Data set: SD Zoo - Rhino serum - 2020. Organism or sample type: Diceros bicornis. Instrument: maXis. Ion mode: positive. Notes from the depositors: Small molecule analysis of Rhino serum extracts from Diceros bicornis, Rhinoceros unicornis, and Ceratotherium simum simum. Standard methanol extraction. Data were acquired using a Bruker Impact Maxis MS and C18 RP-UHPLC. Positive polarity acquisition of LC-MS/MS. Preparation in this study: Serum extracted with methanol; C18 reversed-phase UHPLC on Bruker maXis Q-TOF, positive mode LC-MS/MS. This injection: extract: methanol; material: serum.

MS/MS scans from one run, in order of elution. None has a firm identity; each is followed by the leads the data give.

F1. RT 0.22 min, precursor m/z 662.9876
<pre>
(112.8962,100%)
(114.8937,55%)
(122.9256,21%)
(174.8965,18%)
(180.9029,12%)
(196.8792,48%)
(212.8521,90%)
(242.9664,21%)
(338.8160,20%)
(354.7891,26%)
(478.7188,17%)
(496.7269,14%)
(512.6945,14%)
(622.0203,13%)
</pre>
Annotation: Reads as inorganic or metal-containing ion.

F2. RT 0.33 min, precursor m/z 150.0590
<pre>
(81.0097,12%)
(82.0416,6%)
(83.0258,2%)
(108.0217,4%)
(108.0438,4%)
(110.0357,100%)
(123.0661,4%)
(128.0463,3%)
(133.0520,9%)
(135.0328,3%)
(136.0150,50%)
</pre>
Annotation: Tentative composition C5H12NO2S+. Some main peaks are unassigned, so the spectrum may be mixed.

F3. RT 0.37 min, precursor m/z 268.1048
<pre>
(110.0355,3%)
(119.0356,3%)
(136.0622,100%) C5H6N5+ protonated adenine
(137.0471,15%) C5H5N4O+
(150.0550,7%) C8H8NO2+
(152.0587,6%)
(153.0412,10%) C5H5N4O2+
(198.9793,2%)
</pre>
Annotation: Likely Adenosine, Nc1ncnc2c1ncn2C1OC(CO)C(O)C1O (C10H13N5O4, [M+H]+).
Chance of each structure for C10H13N5O4 [M+H]+: Adenosine, Nc1ncnc2c1ncn2C1OC(CO)C(O)C1O 0.89; something else 0.11

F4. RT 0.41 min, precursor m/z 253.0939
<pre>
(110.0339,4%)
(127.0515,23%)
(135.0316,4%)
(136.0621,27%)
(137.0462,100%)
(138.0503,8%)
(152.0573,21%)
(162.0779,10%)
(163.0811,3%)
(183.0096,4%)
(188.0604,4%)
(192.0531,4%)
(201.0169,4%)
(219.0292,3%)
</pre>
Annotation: Formula candidates: C10H13N4O4+, score 0.20. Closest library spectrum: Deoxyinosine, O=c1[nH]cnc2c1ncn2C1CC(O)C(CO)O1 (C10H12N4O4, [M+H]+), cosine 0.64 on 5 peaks; too weak to name it.

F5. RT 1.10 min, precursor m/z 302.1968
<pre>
(81.0710,27%) C6H9+
(84.0823,10%)
(85.0670,2%)
(87.0453,2%)
(95.0850,6%)
(101.0243,4%)
(102.0922,100%) C5H12NO+
(103.0970,10%)
(123.1182,48%) C9H15+
(124.1203,4%)
(128.1079,9%) C7H14NO+
(216.1043,3%)
(302.1974,25%) C15H28NO5+ precursor
</pre>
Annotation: [M+H]+ of C15H27NO5; best candidate, uncertain: CC1(C)CC(OC(=O)CCC(=O)O)CC(C)(C)N1CCO.
Chance of each structure for C15H27NO5 [M+H]+: CC1(C)CC(OC(=O)CCC(=O)O)CC(C)(C)N1CCO 0.65; CC1(C)CC(O)CC(C)(C)N1CCOC(=O)CCC(=O)O 0.05; CCON1C(C)(C)CC(OC(=O)CCC(=O)O)CC1(C)C 0.04; CC(O)N1C(C)(C)CC(OC(=O)CCC(=O)O)CC1(C)C 0.03; something else 0.23

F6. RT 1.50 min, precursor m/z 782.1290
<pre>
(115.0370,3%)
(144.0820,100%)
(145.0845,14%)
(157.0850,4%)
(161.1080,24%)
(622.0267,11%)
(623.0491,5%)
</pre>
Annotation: By mass alone: 161.1080 C10H13N2+, 144.0820 C10H10N+. No formula scored well. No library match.

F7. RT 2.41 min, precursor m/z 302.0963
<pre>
(108.0817,8%) C7H10N+
(109.0880,2%)
(135.0562,48%) C7H7N2O+
(136.0765,54%) C8H10NO+
(137.0834,28%) C8H11NO+•
(138.0873,3%)
(154.0869,12%) C8H12NO2+
(167.0297,2%)
(168.0486,100%) C8H10NOS+
(169.0516,8%)
(170.0445,4%)
(269.1167,16%) C15H15N3O2+•
(270.1208,2%)
(302.0964,9%) C15H16N3O2S+ precursor
</pre>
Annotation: [M+H]+ of C15H15N3O2S; best candidate, uncertain: Cc1c[nH]c(CSc2nc3ccc(O)cc3[nH]2)c(C)c1=O.
Chance of each structure for C15H15N3O2S [M+H]+: Cc1c[nH]c(CSc2nc3ccc(O)cc3[nH]2)c(C)c1=O 0.57; COc1ccnc(CSc2nc3c(O)cccc3[nH]2)c1C (in silico) 0.04; something else 0.39

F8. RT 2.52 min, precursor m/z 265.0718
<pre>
(91.0551,2%)
(117.0699,8%) C9H9+
(120.0843,3%)
(121.0652,4%)
(145.0666,4%)
(149.0608,11%) C9H9O2+
(155.0620,4%)
(173.0611,100%) C11H9O2+
(174.0631,12%)
(175.0781,7%)
(177.0550,4%)
(201.0553,84%) C12H9O3+
(202.0574,7%)
(219.0672,8%) C12H11O4+
</pre>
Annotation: Ion C13H13O6+, likely [M+H]+ of C13H12O6; structure open.

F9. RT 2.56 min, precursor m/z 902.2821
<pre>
(97.0297,3%)
(168.0665,2%)
(204.0894,100%) C9H10N5O+
(205.0924,10%)
(242.0649,4%)
(300.1105,4%)
(322.0364,3%)
(338.0831,2%)
(340.0393,3%)
(431.2031,24%)
(432.2085,7%)
(454.0712,3%)
(699.1968,3%)
(902.2896,14%) C35H49N7O19P+ precursor
</pre>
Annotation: Ion C35H49N7O19P+, likely [M+H]+ of C35H48N7O19P; structure open.
Chance of each structure for C35H48N7O19P [M+H]+: Cc1nc2nc(N)[nH]c(=O)c2nc1C(C)Nc1ccc(CC(O)C(O)C(O)COC2OC(COP(=O)(O)OC(CCC(=O)O)C(=O)NC(CCC(=O)O)C(=O)O)C(O)C2O)cc1 0.46; something else 0.54

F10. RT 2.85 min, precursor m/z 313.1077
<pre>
(145.0661,22%) C10H9O+
(157.0661,16%) C11H9O+
(178.0788,16%) C14H10+•
(179.0855,19%)
(183.0808,16%) C13H11O+
(195.0797,18%)
(203.0853,21%)
(207.0808,100%) C15H11O+
(208.0849,31%)
(221.0959,53%)
(231.0822,17%) C17H11O+
(235.0754,25%) C16H11O2+
(249.0924,30%) C17H13O2+
(267.1035,18%) C17H15O3+
</pre>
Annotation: Ion C18H17O5+, likely [M+H]+ of C18H16O5; structure open.

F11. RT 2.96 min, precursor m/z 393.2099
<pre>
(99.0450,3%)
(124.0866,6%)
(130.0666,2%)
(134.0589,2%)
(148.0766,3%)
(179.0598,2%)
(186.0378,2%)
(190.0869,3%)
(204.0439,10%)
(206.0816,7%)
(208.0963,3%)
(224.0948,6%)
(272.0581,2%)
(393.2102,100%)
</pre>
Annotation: Composition C16H34NaO9+; not identified further. This ion alone may not settle the call.

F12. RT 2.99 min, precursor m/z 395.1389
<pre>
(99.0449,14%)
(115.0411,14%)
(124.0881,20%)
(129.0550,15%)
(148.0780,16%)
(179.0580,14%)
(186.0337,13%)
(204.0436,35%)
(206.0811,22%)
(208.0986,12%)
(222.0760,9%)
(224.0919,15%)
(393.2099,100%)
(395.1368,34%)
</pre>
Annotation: By mass alone: 99.0449 C5H7O2+. No formula scored well. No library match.

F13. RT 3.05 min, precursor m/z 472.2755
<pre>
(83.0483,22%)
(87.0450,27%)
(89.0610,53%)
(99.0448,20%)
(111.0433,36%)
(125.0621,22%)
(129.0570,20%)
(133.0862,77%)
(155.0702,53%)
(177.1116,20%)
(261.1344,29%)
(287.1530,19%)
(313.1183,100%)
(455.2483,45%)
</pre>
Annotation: By mass alone: 99.0448 C5H7O2+, 89.0610 C4H9O2+, 87.0450 C4H7O2+. Possible markers: 89.0610 (polyethylene glycol unit). No formula scored well. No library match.

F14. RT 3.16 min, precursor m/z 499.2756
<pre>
(87.0459,29%)
(89.0599,70%) C4H9O2+
(99.0454,47%) C5H7O2+
(111.0457,26%)
(125.0618,27%)
(129.0536,13%)
(131.0693,17%)
(133.0863,100%) C6H13O3+
(137.0615,14%)
(151.0993,13%)
(155.0717,48%) C8H11O3+
(173.0797,15%)
(177.1128,26%) C8H17O4+
(499.2710,13%)
</pre>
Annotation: Tentative composition C22H43O12+. This ion alone may not settle the call.

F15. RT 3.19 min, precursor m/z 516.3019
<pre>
(83.0502,27%) C5H7O+
(89.0610,100%) C4H9O2+
(99.0437,56%) C5H7O2+
(133.0880,83%)
(155.0709,39%) C8H11O3+
(156.0784,24%)
(165.0561,30%) C9H9O3+
(167.0665,24%)
(173.0796,26%)
(189.0574,27%)
(285.1262,23%)
(301.0786,23%) C9H17O11+
(499.2805,29%)
(514.2828,32%)
</pre>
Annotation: Tentative composition C22H46NO12+.
Chance of each structure for C22H42O12 [M+NH4]+: OCCOCCOCCOCCOC1COC2C(OCCOCCOCCOCCO)COC12 0.10; O=C(CCCCC(=O)OCCOCCOCCOCCO)OCCOCCOCCOCCO 0.08; something else 0.82

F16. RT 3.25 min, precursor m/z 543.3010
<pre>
(83.0501,11%) C5H7O+
(87.0459,17%)
(89.0610,88%) C4H9O2+
(99.0438,31%) C5H7O2+
(111.0445,39%) C6H7O2+
(125.0596,14%) C7H9O2+
(129.0555,13%) C6H9O3+
(131.0713,12%) C6H11O3+
(133.0865,100%) C6H13O3+
(155.0711,63%) C8H11O3+
(173.0816,12%) C8H13O4+
(177.1123,28%) C8H17O4+
(243.1196,11%)
(287.1483,11%)
</pre>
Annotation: Ion C24H47O13+, likely [M+H]+ of C24H46O13; structure open.
Chance of each structure for C24H46O13 [M+H]+: OCCOCCOCCOCCOCCOC1COC2C(OCCOCCOCCOCCO)COC12 (in silico) 0.09; O=C(O)CCCCC(=O)OCCOCCOCCOCCOCCOCCOCCOCCOCCO 0.04; something else 0.87

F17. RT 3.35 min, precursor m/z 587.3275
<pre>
(87.0452,26%) C4H7O2+
(89.0611,67%) C4H9O2+
(99.0445,24%) C5H7O2+
(111.0452,27%) C6H7O2+
(125.0606,12%) C7H9O2+
(129.0556,9%) C6H9O3+
(131.0704,10%) C6H11O3+
(133.0861,100%) C6H13O3+
(134.0902,10%)
(155.0708,42%) C8H11O3+
(173.0818,11%) C8H13O4+
(175.0972,9%) C8H15O4+
(177.1125,20%) C8H17O4+
(199.0962,11%)
</pre>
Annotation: Ion C26H51O14+, likely [M+H]+ of C26H50O14; structure open.

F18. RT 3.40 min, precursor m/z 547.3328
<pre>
(84.0445,5%)
(87.0445,6%) C4H7O2+
(89.0607,80%) C4H9O2+ (piece *CCOCCO)
(123.0436,5%)
(131.0726,5%)
(133.0864,100%) C6H13O3+ (piece *CCOCCOCCO)
(134.0925,8%)
(140.0785,3%)
(177.1129,23%) C8H17O4+ (piece *CCOCCOCCOCCO)
(221.1341,4%) C17H17+
(265.1328,3%)
(267.9584,3%)
(305.1383,4%)
(339.1296,3%)
</pre>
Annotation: Likely dodecaethylene glycol, OCCOCCOCCOCCOCCOCCOCCOCCOCCOCCOCCOCCO (C24H50O13, [M+H]+). Class: Organooxygen compounds.
Chance of each structure for C24H50O13 [M+H]+: dodecaethylene glycol, OCCOCCOCCOCCOCCOCCOCCOCCOCCOCCOCCOCCO 0.81; something else 0.19

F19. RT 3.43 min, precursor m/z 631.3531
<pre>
(87.0451,24%) C4H7O2+
(89.0607,62%) C4H9O2+
(99.0450,25%) C5H7O2+
(111.0453,21%) C6H7O2+
(125.0600,18%) C7H9O2+
(133.0865,100%) C6H13O3+
(155.0704,41%) C8H11O3+
(173.0822,16%) C8H13O4+
(177.1125,31%) C8H17O4+
(195.1241,9%) C8H19O5+
(199.0977,14%) C10H15O4+
(239.1486,8%)
(287.1519,12%) C14H23O6+
(305.1595,10%) C14H25O7+
</pre>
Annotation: Ion C28H55O15+, likely [M+H]+ of C28H54O15; structure open.
Chance of each structure for C28H54O15 [M+H]+: OCCOCCOCCOCCOCCOCCOC1COC2C(OCCOCCOCCOCCOCCO)COC12 (in silico) 0.05; O=C(O)CCCCC(=O)OCCOCCOCCOCCOCCOCCOCCOCCOCCOCCOCCO 0.04; O=C(CCCCC(=O)OCCOCCOCCOCCOCCOCCO)OCCOCCOCCOCCOCCO (in silico) 0.03; something else 0.88

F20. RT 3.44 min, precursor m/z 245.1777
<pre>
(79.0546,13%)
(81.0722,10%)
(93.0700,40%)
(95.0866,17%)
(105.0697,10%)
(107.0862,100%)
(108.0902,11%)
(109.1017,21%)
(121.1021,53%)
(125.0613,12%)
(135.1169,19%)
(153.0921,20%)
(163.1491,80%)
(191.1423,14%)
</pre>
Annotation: By mass alone: 109.1017 C8H13+, 95.0866 C7H11+. No formula scored well. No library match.

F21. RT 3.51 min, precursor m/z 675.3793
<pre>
(87.0453,26%) C4H7O2+
(89.0606,61%) C4H9O2+
(99.0451,22%) C5H7O2+
(111.0452,21%) C6H7O2+
(131.0709,11%) C6H11O3+
(133.0864,100%) C6H13O3+
(137.0601,12%) C8H9O2+
(155.0709,44%) C8H11O3+
(173.0814,15%) C8H13O4+
(177.1121,26%)
(199.0967,11%) C10H15O4+
(287.1494,11%) C14H23O6+
(311.0912,19%)
(351.0840,27%)
</pre>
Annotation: Tentative composition C30H59O16+. This ion alone may not settle the call.

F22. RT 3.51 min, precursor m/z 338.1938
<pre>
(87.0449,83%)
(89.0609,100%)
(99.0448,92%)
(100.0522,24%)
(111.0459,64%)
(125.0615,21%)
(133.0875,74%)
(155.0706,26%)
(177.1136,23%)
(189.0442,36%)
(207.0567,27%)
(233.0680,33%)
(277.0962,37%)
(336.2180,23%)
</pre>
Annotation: Tentative composition C16H29NNaO5+. This ion alone may not settle the call.

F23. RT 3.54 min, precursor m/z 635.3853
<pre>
(87.0451,10%) C4H7O2+
(89.0612,63%)
(90.0638,3%)
(131.0717,7%) C6H11O3+
(133.0864,100%) C6H13O3+
(134.0897,6%)
(164.0700,3%)
(175.0974,4%) C8H15O4+
(177.1125,38%) C8H17O4+
(221.1381,5%)
(222.1461,3%)
(253.0871,6%) C16H13O3+
(271.0996,12%)
(299.0913,11%)
</pre>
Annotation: [M+H]+ of C28H58O15; best candidate, uncertain: HO-PEG14-OH, OCCOCCOCCOCCOCCOCCOCCOCCOCCOCCOCCOCCOCCOCCO. This ion alone may not settle the call.

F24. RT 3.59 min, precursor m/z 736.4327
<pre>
(87.0456,13%)
(89.0612,65%)
(99.0453,16%) C5H7O2+
(111.0452,16%) C6H7O2+
(133.0869,100%) C6H13O3+
(155.0707,37%) C8H11O3+
(173.0820,13%) C8H13O4+
(177.1121,46%)
(199.0990,9%)
(261.1331,9%)
(287.1498,11%) C14H23O6+
(719.4047,37%)
(720.4084,19%)
(736.4332,15%) C32H66NO17+ precursor
</pre>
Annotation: Tentative composition C32H66NO17+.

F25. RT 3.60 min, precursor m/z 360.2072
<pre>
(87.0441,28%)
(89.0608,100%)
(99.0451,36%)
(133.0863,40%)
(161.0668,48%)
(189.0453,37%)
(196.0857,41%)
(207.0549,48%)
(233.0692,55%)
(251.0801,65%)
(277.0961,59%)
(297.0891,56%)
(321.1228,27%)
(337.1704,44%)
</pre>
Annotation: By mass alone: 99.0451 C5H7O2+, 89.0608 C4H9O2+, 87.0441 C4H7O2+. Possible markers: 89.0608 (polyethylene glycol unit). No formula scored well. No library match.

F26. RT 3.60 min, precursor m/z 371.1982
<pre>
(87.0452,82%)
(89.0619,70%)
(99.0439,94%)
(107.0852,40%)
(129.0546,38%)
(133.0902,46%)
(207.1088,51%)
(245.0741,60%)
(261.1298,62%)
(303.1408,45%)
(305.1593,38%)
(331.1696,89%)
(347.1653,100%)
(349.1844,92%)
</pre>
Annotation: By mass alone: 107.0852 C8H11+, 87.0452 C4H7O2+. No formula scored well. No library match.

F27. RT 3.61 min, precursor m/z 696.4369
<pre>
(87.0447,8%) C4H7O2+
(89.0606,62%) C4H9O2+ (piece *CCOCCO)
(131.0693,10%)
(133.0869,100%) C6H13O3+ (piece *CCOCCOCCO)
(134.0902,6%)
(177.1131,51%) C8H17O4+ (piece *CCOCCOCCOCCO)
(221.1396,9%) C10H21O5+ (piece *CCOCCOCCOCCOCCO)
(265.1630,5%)
(309.1912,4%) C14H29O7+ (piece *CCOCCOCCOCCOCCOCCOCCO)
(387.0701,4%)
(405.0869,4%)
(679.4094,22%)
(680.4158,9%)
(696.4355,11%) C30H66NO16+ precursor
</pre>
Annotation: Likely HO-PEG15-OH, OCCOCCOCCOCCOCCOCCOCCOCCOCCOCCOCCOCCOCCOCCOCCO (C30H62O16, [M+NH4]+).
Chance of each structure for C30H62O16 [M+NH4]+: HO-PEG15-OH, OCCOCCOCCOCCOCCOCCOCCOCCOCCOCCOCCOCCOCCOCCOCCO 0.74; something else 0.26

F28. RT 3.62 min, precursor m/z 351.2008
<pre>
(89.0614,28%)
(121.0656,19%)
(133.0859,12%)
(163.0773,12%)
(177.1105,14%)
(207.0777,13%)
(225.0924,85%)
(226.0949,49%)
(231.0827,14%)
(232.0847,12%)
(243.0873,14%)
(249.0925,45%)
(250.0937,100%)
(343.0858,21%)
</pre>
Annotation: By mass alone: 121.0656 C8H9O+. No formula scored well. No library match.

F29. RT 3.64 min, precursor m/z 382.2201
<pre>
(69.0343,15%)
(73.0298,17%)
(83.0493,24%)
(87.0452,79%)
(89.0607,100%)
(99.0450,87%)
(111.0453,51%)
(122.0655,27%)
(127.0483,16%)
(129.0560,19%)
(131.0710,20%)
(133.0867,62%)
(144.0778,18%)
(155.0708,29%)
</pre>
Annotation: By mass alone: 133.0867 C6H13O3+, 129.0560 C6H9O3+, 111.0453 C6H7O2+, 99.0450 C5H7O2+, 89.0607 C4H9O2+, 87.0452 C4H7O2+, 69.0343 C4H5O+. Possible markers: 133.0867 (polyethylene glycol unit), 89.0607 (polyethylene glycol unit). No formula scored well. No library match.
